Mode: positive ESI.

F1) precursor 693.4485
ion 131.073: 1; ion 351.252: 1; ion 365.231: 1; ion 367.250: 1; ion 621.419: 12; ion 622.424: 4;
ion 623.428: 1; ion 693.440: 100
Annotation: Tentative composition C33H66NaO13+. This ion alone may not settle the call. It comes off at 6.1 min.

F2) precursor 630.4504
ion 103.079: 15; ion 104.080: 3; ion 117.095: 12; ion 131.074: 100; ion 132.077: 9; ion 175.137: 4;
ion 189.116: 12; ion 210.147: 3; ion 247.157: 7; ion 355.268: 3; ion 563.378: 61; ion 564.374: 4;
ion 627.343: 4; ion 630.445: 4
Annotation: Tentative composition C30H64NO12+. It comes off at 5.9 min.
Peak formulas, by exact mass: 630.445 precursor; 564.374 C28H54NO10+ (loss of C2H10O2); 563.378 C29H55O10+ (loss of CH9NO2); 247.157 C12H23O5+

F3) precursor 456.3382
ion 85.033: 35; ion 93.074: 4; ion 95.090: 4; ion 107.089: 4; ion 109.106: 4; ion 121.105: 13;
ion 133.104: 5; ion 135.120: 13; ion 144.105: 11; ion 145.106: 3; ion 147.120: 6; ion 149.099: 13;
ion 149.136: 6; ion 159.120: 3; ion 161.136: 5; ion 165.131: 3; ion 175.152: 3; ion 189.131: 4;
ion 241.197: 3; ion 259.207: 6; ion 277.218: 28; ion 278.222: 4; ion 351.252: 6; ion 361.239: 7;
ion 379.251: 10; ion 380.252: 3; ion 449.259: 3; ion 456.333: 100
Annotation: Tentative composition C25H46NO6+. It comes off at 5.7 min.

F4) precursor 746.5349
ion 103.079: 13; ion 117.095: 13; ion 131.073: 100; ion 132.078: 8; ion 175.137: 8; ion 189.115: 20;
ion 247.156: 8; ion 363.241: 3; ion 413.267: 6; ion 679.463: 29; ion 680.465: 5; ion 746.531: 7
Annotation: Tentative composition C36H76NO14+. Likely class: Organooxygen compounds. It comes off at 6.5 min.
Peak formulas, by exact mass: 746.531 precursor; 679.463 C35H67O12+ (loss of CH9NO2); 247.156 C12H23O5+; 189.115 C9H17O4+

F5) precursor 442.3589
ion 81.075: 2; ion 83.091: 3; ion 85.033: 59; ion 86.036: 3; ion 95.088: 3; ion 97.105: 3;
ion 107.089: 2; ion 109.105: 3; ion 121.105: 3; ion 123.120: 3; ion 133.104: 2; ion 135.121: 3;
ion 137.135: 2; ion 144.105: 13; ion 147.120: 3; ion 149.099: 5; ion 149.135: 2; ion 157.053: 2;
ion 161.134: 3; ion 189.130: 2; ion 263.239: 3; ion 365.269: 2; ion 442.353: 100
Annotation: Tentative composition C25H48NO5+. This scan alone may not settle the call. It comes off at 5.8 min.

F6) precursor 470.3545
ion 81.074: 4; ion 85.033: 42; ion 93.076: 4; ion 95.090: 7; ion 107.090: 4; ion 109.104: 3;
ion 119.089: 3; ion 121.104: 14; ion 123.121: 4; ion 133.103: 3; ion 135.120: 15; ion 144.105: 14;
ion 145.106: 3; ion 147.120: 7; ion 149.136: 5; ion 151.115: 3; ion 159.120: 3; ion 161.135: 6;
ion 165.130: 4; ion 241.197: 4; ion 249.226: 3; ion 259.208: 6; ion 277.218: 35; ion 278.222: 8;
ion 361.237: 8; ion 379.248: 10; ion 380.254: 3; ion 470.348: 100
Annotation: No annotation. It comes off at 6.3 min.

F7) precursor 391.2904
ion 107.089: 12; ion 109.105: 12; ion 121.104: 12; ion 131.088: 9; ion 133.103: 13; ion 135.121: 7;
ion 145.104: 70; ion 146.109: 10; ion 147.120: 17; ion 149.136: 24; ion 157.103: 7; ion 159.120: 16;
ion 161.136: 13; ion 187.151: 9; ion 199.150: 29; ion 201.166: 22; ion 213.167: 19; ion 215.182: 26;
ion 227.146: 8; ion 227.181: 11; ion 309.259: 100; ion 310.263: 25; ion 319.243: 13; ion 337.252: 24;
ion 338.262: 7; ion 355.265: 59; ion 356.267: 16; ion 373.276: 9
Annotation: [M+H]+ of C24H38O4; best candidate, uncertain: 12-Ketolithocholic acid, CC(CCC(=O)O)C1CCC2C3CCC4CC(O)CCC4(C)C3CC(=O)C12C. Likely class: Steroids and steroid derivatives. It comes off at 5.9 min.
Possible structures for C24H38O4 [M+H]+ (probability): 12-Ketolithocholic acid, CC(CCC(=O)O)C1CCC2C3CCC4CC(O)CCC4(C)C3CC(=O)C12C (56%); CC(CC(O)C(=O)O)C1CCC2C3CCC4CCCCC4(C)C3CC(=O)C12C (5%); 7beta-Hydroxy-12-oxo-5beta-cholan-24-oic Acid, CC(CCC(=O)O)C1CCC2C3C(O)CC4CCCCC4(C)C3CC(=O)C12C (4%); other (35%)
Peak formulas, by exact mass: 373.276 C24H37O3+ (loss of H2O); 355.265 C24H35O2+ (loss of 2 H2O); 337.252 C24H33O+ (loss of 3 H2O); 319.243 C24H31+ (loss of H8O4); 309.259 C23H33+ (loss of CH6O4); 227.181 C17H23+ (loss of C7H16O4); 215.182 C16H23+ (loss of C8H16O4); 213.167 C16H21+ (loss of C8H18O4); 201.166 C15H21+ (loss of C9H18O4); 199.150 C15H19+ (loss of C9H20O4); 187.151 C14H19+; 157.103 C12H13+; 133.103 C10H13+

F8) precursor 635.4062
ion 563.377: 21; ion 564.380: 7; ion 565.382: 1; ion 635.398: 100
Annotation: Likely formula C30H60O12 ([M+Na]+, ion C30H60NaO12+). This ion alone may not settle the call. It comes off at 5.9 min.

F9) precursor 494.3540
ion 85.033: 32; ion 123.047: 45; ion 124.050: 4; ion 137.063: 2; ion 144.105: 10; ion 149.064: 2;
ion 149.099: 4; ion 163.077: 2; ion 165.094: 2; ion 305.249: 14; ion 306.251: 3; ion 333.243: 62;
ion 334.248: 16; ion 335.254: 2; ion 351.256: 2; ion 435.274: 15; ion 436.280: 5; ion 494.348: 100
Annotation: Tentative composition C28H48NO6+. This scan alone may not settle the call. It comes off at 5.8 min.

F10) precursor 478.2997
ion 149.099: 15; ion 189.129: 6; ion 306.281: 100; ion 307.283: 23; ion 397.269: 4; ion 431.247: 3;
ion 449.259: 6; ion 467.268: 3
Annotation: Tentatively the lipid LPE 18:2 (C23H44NO7P, [M+H]+). This scan alone may not settle the call. It comes off at 6.3 min.
Peak formulas, by exact mass: 306.281 C20H36NO+ (loss of C3H9O6P); 189.129 C13H17O+

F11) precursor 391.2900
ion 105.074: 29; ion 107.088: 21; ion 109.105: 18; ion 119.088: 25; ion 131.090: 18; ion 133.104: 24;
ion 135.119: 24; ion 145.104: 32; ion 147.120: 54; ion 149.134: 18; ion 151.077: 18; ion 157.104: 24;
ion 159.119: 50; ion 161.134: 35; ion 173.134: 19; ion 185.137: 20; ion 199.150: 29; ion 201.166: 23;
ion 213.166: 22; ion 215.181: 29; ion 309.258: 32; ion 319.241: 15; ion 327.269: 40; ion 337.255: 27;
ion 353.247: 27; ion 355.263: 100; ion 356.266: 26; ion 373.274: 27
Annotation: Tentative composition C24H39O4+. This scan alone may not settle the call. It comes off at 5.7 min.
Peak formulas, by exact mass: 373.274 C24H37O3+ (loss of H2O); 355.263 C24H35O2+ (loss of 2 H2O); 337.255 C24H33O+ (loss of 3 H2O); 327.269 C23H35O+ (loss of CH2O2 + H2O); 309.258 C23H33+ (loss of CH6O4); 215.181 C16H23+ (loss of C8H16O4); 213.166 C16H21+ (loss of C8H18O4); 201.166 C15H21+ (loss of C9H18O4); 199.150 C15H19+ (loss of C9H20O4); 173.134 C13H17+; 161.134 C12H17+; 159.119 C12H15+; 151.077 C9H11O2+; 149.134 C11H17+; 145.104 C11H13+; 135.119 C10H15+

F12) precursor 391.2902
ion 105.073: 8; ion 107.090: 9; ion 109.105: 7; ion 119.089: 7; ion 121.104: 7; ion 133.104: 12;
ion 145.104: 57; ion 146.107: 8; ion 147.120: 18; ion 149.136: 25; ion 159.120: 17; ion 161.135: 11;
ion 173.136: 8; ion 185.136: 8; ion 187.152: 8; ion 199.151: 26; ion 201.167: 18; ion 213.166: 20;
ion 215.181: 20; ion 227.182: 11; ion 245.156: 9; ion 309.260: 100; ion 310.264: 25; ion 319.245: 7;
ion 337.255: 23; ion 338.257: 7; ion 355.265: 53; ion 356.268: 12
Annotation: [M+H]+ of C24H38O4; best candidate, uncertain: 12-Ketolithocholic acid, CC(CCC(=O)O)C1CCC2C3CCC4CC(O)CCC4(C)C3CC(=O)C12C. Likely class: Steroids and steroid derivatives. It comes off at 5.9 min.
Possible structures for C24H38O4 [M+H]+ (probability): 12-Ketolithocholic acid, CC(CCC(=O)O)C1CCC2C3CCC4CC(O)CCC4(C)C3CC(=O)C12C (56%); CC(CC(O)C(=O)O)C1CCC2C3CCC4CCCCC4(C)C3CC(=O)C12C (5%); 7beta-Hydroxy-12-oxo-5beta-cholan-24-oic Acid, CC(CCC(=O)O)C1CCC2C3C(O)CC4CCCCC4(C)C3CC(=O)C12C (4%); other (35%)
Peak formulas, by exact mass: 355.265 C24H35O2+ (loss of 2 H2O); 337.255 C24H33O+ (loss of 3 H2O); 319.245 C24H31+ (loss of H8O4); 309.260 C23H33+ (loss of CH6O4); 245.156 C16H21O2+ (loss of C8H18O2); 227.182 C17H23+ (loss of C7H16O4); 215.181 C16H23+ (loss of C8H16O4); 213.166 C16H21+ (loss of C8H18O4); 201.167 C15H21+ (loss of C9H18O4); 199.151 C15H19+ (loss of C9H20O4)

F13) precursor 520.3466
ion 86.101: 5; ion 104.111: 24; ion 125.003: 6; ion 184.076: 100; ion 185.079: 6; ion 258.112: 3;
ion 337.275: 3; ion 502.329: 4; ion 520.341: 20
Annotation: Likely formula C26H50NO7P ([M+H]+, ion C26H51NO7P+). Likely class: Glycerophospholipids. It comes off at 6.5 min.

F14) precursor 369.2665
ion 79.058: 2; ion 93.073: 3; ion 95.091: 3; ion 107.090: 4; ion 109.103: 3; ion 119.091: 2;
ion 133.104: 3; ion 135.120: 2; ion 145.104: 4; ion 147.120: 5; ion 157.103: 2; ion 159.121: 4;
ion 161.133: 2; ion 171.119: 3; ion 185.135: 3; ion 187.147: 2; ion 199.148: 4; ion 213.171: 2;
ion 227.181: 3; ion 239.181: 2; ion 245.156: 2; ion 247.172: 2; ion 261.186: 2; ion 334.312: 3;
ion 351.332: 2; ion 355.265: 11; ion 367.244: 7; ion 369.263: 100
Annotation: Tentative composition C21H37O5+. This scan alone may not settle the call. It comes off at 5.6 min.

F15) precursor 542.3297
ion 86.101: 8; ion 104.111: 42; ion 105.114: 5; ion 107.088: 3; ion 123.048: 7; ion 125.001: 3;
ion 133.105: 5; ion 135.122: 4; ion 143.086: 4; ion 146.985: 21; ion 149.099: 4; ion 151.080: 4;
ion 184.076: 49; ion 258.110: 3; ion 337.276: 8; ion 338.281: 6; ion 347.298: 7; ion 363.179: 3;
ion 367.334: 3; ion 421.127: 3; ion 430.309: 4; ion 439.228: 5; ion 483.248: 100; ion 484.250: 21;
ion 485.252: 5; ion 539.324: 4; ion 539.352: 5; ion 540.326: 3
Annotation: Likely formula C26H50NO7P ([M+Na]+, ion C26H50NNaO7P+). Likely class: Glycerophospholipids. It comes off at 6.5 min.
Peak formulas, by exact mass: 483.248 C23H41NaO7P+ (loss of C3H9N); 347.298 C23H39O2+ (loss of C3H11NNaO5P); 184.076 C12H10NO+; 146.985 C4H4O4P+

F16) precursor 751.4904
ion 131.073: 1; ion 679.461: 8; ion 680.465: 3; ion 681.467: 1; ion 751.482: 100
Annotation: Tentative composition C36H72NaO14+. This ion alone may not settle the call. It comes off at 6.4 min.

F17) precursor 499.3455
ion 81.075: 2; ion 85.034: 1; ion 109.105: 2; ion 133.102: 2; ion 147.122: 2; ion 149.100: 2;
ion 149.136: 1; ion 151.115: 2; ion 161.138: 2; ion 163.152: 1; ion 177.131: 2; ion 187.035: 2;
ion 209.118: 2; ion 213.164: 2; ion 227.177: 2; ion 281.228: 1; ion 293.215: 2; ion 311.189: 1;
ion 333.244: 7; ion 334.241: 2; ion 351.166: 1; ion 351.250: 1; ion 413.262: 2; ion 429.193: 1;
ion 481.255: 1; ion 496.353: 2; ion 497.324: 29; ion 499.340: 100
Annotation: Tentative composition C29H48NaO5+. This scan alone may not settle the call. It comes off at 5.7 min.

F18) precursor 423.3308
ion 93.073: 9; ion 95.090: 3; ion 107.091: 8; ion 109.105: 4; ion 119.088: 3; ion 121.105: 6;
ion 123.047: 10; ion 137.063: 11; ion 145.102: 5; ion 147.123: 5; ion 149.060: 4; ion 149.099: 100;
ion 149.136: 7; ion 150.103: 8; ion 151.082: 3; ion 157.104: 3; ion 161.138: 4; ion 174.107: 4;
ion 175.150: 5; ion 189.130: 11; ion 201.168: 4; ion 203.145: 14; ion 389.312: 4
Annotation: Ranked ion formulas (unconfirmed): C26H47O2S+ 0.72. If right, neutral C26H46O2S, [M+H]+. If C26H47O2S+: fragment formulas: 203.145 C14H19O+, 201.168 C12H25S+, 189.130 C10H21OS+, 161.138 C9H21S+, 149.099 C7H17OS+, 145.102 C11H13+, 137.063 C5H13O2S+, 123.047 C4H11O2S+. It comes off at 6.3 min.

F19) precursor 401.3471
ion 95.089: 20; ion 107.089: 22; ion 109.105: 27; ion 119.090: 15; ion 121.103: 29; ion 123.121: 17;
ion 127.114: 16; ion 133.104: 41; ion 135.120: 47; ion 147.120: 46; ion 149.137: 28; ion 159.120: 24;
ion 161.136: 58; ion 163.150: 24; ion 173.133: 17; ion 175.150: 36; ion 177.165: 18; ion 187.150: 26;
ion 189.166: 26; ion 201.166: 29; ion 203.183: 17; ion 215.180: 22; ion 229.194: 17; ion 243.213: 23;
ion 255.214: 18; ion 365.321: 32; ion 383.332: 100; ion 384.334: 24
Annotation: The ion is C27H45O2+. Much of the strong signal is not assigned to this ion. It comes off at 5.9 min.

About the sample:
Sample origin: Mus musculus
MS platform: impact
Sample: infection phase: post; treatment: uninfected control; method: LC-MS C18 positive ESI, maXis Impact; time: day 10 post-infection; material: feces; latitude and longitude as deposited: 32.84 N, 117.26 W; extract: 50% methanol; health: healthy
Repository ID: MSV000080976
